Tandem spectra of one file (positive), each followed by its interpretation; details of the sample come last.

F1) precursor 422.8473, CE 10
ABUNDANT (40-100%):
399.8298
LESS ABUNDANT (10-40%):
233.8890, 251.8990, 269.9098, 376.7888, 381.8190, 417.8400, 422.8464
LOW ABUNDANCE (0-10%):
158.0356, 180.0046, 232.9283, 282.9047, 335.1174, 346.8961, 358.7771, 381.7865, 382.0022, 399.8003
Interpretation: Likely inorganic or metal-containing ion. (p = 0.80).

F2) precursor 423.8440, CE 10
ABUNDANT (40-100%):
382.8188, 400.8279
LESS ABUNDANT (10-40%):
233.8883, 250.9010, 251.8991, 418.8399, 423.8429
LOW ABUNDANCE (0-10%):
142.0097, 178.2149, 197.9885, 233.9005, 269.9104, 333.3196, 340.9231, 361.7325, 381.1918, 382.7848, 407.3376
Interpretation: Likely inorganic or metal-containing ion. (p = 0.80).

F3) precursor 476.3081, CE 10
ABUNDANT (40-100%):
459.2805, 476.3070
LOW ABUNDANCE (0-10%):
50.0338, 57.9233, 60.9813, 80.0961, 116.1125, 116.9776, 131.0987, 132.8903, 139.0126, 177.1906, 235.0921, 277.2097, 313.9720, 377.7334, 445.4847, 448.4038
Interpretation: Likely decaethylene glycol, OCCOCCOCCOCCOCCOCCOCCOCCOCCOCCO (C20H42O11, [M+NH4]+). This scan alone may not settle the call. (p = 0.78).
Candidates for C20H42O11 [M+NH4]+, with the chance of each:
decaethylene glycol, OCCOCCOCCOCCOCCOCCOCCOCCOCCOCCO 78%
not listed 22%
Peaks:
m/z 476.3070 precursor
m/z 459.2805 C20H43O11+ loss of NH3

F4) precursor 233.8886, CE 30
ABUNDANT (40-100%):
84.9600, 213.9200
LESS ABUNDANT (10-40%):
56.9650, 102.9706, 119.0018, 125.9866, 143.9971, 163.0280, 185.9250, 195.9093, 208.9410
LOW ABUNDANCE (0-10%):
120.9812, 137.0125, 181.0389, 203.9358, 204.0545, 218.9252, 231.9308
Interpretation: Likely inorganic or metal-containing ion. (p = 0.80).

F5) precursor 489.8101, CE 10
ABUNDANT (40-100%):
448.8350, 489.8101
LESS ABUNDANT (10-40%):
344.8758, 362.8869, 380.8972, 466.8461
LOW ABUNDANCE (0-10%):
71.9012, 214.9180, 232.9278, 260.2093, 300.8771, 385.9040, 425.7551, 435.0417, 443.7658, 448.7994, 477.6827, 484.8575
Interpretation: Likely inorganic or metal-containing ion. (p = 0.65).

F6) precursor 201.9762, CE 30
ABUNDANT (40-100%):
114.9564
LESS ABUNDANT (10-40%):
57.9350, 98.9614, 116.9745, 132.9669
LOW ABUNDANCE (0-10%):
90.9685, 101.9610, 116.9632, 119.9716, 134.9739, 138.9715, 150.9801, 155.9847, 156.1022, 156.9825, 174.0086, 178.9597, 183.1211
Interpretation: Likely inorganic or metal-containing ion. (p = 0.80).

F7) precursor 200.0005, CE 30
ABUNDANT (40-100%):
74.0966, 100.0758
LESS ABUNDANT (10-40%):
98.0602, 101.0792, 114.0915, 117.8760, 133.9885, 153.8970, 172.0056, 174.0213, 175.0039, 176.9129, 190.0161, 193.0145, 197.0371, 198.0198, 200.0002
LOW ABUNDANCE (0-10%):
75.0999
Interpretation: Precursor loses CO to 172.0056.

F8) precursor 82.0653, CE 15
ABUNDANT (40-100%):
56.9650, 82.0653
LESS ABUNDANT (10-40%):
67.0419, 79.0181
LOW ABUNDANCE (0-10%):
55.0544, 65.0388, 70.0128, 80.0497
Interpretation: Likely formula C5H7N ([M+H]+, ion C5H8N+).

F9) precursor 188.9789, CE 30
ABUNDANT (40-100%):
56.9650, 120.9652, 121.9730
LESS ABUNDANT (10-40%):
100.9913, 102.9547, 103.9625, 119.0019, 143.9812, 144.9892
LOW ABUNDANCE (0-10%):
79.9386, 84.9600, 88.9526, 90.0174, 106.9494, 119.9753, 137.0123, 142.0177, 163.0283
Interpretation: Likely inorganic or metal-containing ion. (p = 0.65).

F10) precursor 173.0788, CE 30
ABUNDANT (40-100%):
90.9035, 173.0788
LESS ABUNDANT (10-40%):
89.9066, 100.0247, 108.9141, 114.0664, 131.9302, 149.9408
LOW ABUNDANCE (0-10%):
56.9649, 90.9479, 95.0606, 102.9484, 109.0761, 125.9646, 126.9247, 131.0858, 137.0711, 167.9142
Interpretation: Likely inorganic or metal-containing ion. This scan alone may not settle the call. (p = 0.78).

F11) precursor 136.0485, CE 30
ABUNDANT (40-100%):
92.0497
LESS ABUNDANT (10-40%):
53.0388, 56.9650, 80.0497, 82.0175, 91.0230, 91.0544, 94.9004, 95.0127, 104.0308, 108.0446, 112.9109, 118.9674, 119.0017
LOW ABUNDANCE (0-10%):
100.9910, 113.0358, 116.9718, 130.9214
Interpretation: The ion is C4H7N3NaO+. Another ion of the same compound would help confirm this. Much of the strong signal is not assigned to this ion.

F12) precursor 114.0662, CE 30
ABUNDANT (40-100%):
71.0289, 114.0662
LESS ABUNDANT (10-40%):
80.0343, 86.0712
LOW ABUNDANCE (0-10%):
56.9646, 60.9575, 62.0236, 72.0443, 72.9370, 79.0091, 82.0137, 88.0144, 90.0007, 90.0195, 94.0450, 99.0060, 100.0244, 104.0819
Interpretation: The ion is C4H8N3O+.

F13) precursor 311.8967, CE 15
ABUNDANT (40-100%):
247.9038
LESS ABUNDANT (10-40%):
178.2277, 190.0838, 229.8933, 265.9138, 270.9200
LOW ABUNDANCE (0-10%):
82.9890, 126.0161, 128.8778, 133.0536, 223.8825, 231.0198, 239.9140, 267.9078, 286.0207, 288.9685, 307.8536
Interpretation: Likely inorganic or metal-containing ion. (p = 0.80).

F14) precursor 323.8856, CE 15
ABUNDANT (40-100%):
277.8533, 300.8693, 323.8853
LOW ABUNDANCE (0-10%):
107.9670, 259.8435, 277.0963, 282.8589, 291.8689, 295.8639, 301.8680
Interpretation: Likely inorganic or metal-containing ion. (p = 0.65).

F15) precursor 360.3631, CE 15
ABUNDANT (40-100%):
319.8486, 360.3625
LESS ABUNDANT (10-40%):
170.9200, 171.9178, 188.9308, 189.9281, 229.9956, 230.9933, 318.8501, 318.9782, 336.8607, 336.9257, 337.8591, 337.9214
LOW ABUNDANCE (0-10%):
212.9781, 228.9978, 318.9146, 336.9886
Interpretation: The ion is C25H46N+. This scan alone may not settle the call. Much of the strong signal is not assigned to this ion.

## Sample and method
Organism listed for the study: Homo sapiens
Project: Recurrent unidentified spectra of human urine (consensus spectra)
